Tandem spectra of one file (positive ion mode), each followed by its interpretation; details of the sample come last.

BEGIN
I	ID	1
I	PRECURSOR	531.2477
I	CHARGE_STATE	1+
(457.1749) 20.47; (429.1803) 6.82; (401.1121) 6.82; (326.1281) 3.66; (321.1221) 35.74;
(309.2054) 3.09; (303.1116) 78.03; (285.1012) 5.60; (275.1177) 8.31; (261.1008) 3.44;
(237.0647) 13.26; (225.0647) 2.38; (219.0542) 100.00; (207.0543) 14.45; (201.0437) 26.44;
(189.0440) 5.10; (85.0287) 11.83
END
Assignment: By mass alone: 85.0287 C4H5O2+. Ranked ion formulas (unconfirmed): C27H41NaO7P+, score 0.11. Elutes at 4.4 min.

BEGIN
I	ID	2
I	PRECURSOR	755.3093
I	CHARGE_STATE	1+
(755.3077) 25.98 <C34H52NaO17+ (precursor)>; (695.2875) 19.93 <C32H48NaO15+ (loss of C2H4O2)>; (635.2680) 18.58; (575.2474) 15.15 <C28H40NaO11+>; (515.2263) 26.22 <C26H36NaO9+>;
(455.2021) 22.17; (395.1825) 30.76 <C22H28NaO5+>; (335.1619) 15.56 <C20H24NaO3+>; (313.1801) 28.17 <C20H25O3+>; (253.1588) 100.00 <C18H21O+>;
(235.1485) 14.70 <C18H19+>; (195.1170) 97.71 <C15H15+>; (193.1011) 19.64 <C15H13+>; (183.1168) 16.14 <C14H15+>; (181.1011) 13.01 <C14H13+>;
(169.1011) 41.67 <C13H13+>; (167.0855) 37.67 <C13H11+>; (157.1012) 16.15 <C12H13+>; (155.0851) 27.12 <C12H11+>; (145.1010) 21.02 <C11H13+>;
(143.0858) 32.18 <C11H11+>; (141.0698) 29.20 <C11H9+>; (131.0854) 46.48 <C10H11+>; (129.0699) 42.85 <C10H9+>; (121.0648) 17.07 <C8H9O+>;
(119.0856) 22.20 <C9H11+>; (117.0698) 33.11 <C9H9+>; (109.0647) 13.12 <C7H9O+>; (105.0700) 30.79 <C8H9+>; (95.0491) 71.53 <C6H7O+>;
(93.0700) 47.53 <C7H9+>; (91.0542) 44.38 <C7H7+>; (83.0491) 25.29 <C5H7O+>; (81.0702) 25.49 <C6H9+>; (79.0545) 33.84 <C6H7+>;
(67.0546) 27.54 <C5H7+>
END
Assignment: Best ion formula, uncertain: C34H52NaO17+. Another ion of the same compound would help confirm this. Elutes at 4.4 min.

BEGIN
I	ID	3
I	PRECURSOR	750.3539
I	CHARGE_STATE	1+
(373.2008) 18.90 <C22H29O5+>; (313.1797) 70.61 <C20H25O3+>; (271.1697) 9.66 <C18H23O2+>; (253.1587) 93.31 <C18H21O+>; (235.1482) 18.74 <C18H19+>;
(211.1481) 29.52 <C16H19+>; (209.1330) 10.08 <C16H17+>; (199.1113) 7.02 <C14H15O+>; (195.1167) 49.58 <C15H15+>; (193.1011) 8.70 <C15H13+>;
(183.1168) 13.26 <C14H15+>; (181.1008) 9.48 <C14H13+>; (179.0856) 6.61 <C14H11+>; (173.0964) 11.25 <C12H13O+>; (169.1012) 26.20 <C13H13+>;
(167.0856) 23.34 <C13H11+>; (157.1015) 9.40 <C12H13+>; (155.0855) 15.17 <C12H11+>; (147.0805) 9.01 <C10H11O+>; (143.0854) 16.92 <C11H11+>;
(141.0701) 10.80 <C11H9+>; (135.0803) 6.49 <C9H11O+>; (133.1012) 9.00 <C10H13+>; (131.0854) 22.94 <C10H11+>; (129.0699) 24.17 <C10H9+>;
(121.0648) 10.75 <C8H9O+>; (119.0856) 9.52 <C9H11+>; (117.0698) 18.70 <C9H9+>; (105.0698) 16.49 <C8H9+>; (95.0492) 100.00 <C6H7O+>;
(93.0699) 18.30 <C7H9+>; (91.0543) 23.22 <C7H7+>; (83.0492) 10.36 <C5H7O+>; (81.0701) 8.75 <C6H9+>; (79.0544) 11.49 <C6H7+>;
(67.0546) 10.66 <C5H7+>
END
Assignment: C34H56NO17+; most likely C34H52O17 as [M+NH4]+. No structure assigned. Elutes at 4.4 min.

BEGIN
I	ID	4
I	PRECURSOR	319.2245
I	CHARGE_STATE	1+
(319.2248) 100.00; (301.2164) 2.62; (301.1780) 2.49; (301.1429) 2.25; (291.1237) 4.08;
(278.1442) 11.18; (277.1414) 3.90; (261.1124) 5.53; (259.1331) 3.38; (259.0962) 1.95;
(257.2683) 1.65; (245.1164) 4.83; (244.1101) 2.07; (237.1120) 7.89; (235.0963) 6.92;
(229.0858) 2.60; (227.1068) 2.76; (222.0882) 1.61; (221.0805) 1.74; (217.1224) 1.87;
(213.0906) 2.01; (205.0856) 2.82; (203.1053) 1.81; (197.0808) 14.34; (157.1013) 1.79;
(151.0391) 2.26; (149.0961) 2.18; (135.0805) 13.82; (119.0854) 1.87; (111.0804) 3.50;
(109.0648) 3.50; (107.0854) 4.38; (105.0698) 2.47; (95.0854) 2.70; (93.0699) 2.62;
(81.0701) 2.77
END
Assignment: Composition C18H32NaO3+; not identified further. Another ion of the same compound would help confirm this. Elutes at 4.4 min.

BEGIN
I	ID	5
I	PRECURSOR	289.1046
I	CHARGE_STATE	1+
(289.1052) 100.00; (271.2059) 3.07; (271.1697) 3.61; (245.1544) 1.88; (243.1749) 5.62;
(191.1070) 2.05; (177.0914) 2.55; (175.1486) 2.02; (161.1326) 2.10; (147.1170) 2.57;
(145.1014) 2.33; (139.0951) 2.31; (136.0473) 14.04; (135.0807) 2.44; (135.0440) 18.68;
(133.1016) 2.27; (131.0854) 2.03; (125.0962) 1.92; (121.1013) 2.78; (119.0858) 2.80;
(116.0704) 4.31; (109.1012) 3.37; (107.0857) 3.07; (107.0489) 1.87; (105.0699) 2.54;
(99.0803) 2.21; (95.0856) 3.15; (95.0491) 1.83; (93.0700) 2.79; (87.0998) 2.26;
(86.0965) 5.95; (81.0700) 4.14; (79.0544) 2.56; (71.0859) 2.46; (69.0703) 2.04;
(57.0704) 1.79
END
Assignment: By mass alone: 161.1326 C12H17+, 147.1170 C11H15+, 145.1014 C11H13+, 135.0807 C9H11O+, 133.1016 C10H13+, 131.0854 C10H11+, 125.0962 C8H13O+, 121.1013 C9H13+, 119.0858 C9H11+, 116.0704 C5H10NO2+, 109.1012 C8H13+, 107.0857 C8H11+, 107.0489 C7H7O+, 105.0699 C8H9+, 99.0803 C6H11O+, 95.0856 C7H11+, 95.0491 C6H7O+, 93.0700 C7H9+, 86.0965 C5H12N+, 81.0700 C6H9+, 79.0544 C6H7+, 71.0859 C5H11+, 69.0703 C5H9+, 57.0704 C4H9+. Possible markers: 86.0965 (leucine or isoleucine immonium). Elutes at 4.4 min.

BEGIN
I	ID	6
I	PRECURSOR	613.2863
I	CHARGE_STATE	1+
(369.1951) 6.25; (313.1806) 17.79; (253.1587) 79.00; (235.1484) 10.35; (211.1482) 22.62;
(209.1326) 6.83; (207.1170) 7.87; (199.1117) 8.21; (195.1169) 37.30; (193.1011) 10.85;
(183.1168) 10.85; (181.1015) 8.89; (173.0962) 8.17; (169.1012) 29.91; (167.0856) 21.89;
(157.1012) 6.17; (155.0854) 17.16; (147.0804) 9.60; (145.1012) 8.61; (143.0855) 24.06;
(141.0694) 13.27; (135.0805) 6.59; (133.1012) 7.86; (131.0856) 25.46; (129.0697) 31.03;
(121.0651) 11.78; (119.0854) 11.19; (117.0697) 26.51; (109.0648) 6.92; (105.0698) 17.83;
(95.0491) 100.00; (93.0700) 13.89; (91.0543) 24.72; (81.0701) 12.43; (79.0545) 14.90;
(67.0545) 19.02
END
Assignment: Ranked ion formulas (unconfirmed): C30H45O13+, score 0.69. If right, neutral C30H44O13, [M+H]+. If C30H45O13+: fragments: 313.1806 C20H25O3+, 253.1587 C18H21O+, 235.1484 C18H19+, 211.1482 C16H19+, 209.1326 C16H17+, 207.1170 C16H15+, 199.1117 C14H15O+, 195.1169 C15H15+, 193.1011 C15H13+, 183.1168 C14H15+, 181.1015 C14H13+, 173.0962 C12H13O+, 169.1012 C13H13+, 167.0856 C13H11+, 157.1012 C12H13+, 155.0854 C12H11+, 147.0804 C10H11O+, 145.1012 C11H13+, 143.0855 C11H11+, 141.0694 C11H9+, 135.0805 C9H11O+, 133.1012 C10H13+, 131.0856 C10H11+, 129.0697 C10H9+, 121.0651 C8H9O+, 119.0854 C9H11+, 117.0697 C9H9+, 109.0648 C7H9O+, 105.0698 C8H9+, 95.0491 C6H7O+, 93.0700 C7H9+, 91.0543 C7H7+, 81.0701 C6H9+, 79.0545 C6H7+, 67.0545 C5H7+. Elutes at 4.4 min.

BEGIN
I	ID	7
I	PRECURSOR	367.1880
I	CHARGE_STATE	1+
(307.1667) 4.61 <C14H28O5P+ (loss of C2H4O2)>; (251.1044) 6.23 <C10H20O5P+>; (247.1458) 9.48 <C12H24O3P+>; (195.0417) 6.75 <C6H12O5P+>; (191.0831) 18.87 <C8H16O3P+>;
(180.9897) 3.35; (153.0312) 16.13 <C4H10O4P+>; (135.0205) 100.00 <C4H8O3P+>; (85.0286) 2.83; (71.0494) 3.62
END
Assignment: C16H32O7P+; most likely C16H31O7P as [M+H]+. No structure assigned. Another ion of the same compound would help confirm this. Elutes at 4.4 min.

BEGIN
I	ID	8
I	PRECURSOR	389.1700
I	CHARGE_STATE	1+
(389.1696) 100.00 <C16H31NaO7P+ (precursor)>; (371.2569) 2.14; (353.2472) 2.33; (335.2363) 1.53; (333.1074) 10.17 <C12H23NaO7P+ (loss of C4H8)>;
(329.1488) 35.06 <C14H27NaO5P+ (loss of C2H4O2)>; (277.0437) 1.02; (273.0859) 8.09 <C10H19NaO5P+>; (217.0241) 6.26 <C6H11NaO5P+>; (199.0963) 1.84 <C10H15O4+>;
(197.0782) 1.02; (195.0416) 1.56; (191.0828) 2.70; (177.1268) 0.96; (177.0291) 4.71 <C4H11NaO4P+>;
(175.0126) 1.01; (173.1326) 0.93; (159.1169) 1.30; (157.0026) 1.47 <C4H7NaO3P+>; (155.0701) 1.09;
(153.0311) 5.74; (137.0575) 4.04 <C6H10NaO2+>; (135.0204) 12.93; (133.1013) 0.95; (130.0769) 1.09;
(129.0731) 1.97; (120.9660) 3.18; (109.1012) 1.39; (109.0280) 1.33; (107.0854) 1.07;
(99.0439) 2.06 <C5H7O2+>; (97.0649) 2.98 <C6H9O+>; (95.0855) 1.93 <C7H11+>; (85.0283) 1.30; (81.0700) 1.83 <C6H9+>;
(81.0336) 1.23
END
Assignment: C16H31NaO7P+; most likely C16H31O7P as [M+Na]+. No structure assigned. Elutes at 4.5 min.

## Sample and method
Source: Homo sapiens
Acquired on: Q Exactive
Study design: Swab samples from skin, nasal cavity, saliva and stool of a single patient with a Staphylococcus aureus device infection were profiled by untargeted metabolomics during bacteriophage therapy added to antibiotics. The design follows the patient over time to see whether metabolite profiles change during therapy.
Preparation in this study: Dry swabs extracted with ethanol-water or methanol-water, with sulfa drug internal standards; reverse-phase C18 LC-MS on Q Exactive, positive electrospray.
Extract: ethanol-water (9:1)
Method: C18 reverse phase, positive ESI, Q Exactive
Material: feces swab
Clinical group: Staphylococcus aureus device infection
Time: day 9
Treatment: bacteriophage therapy with antibiotics
Data set: Bacteriophage
Keywords: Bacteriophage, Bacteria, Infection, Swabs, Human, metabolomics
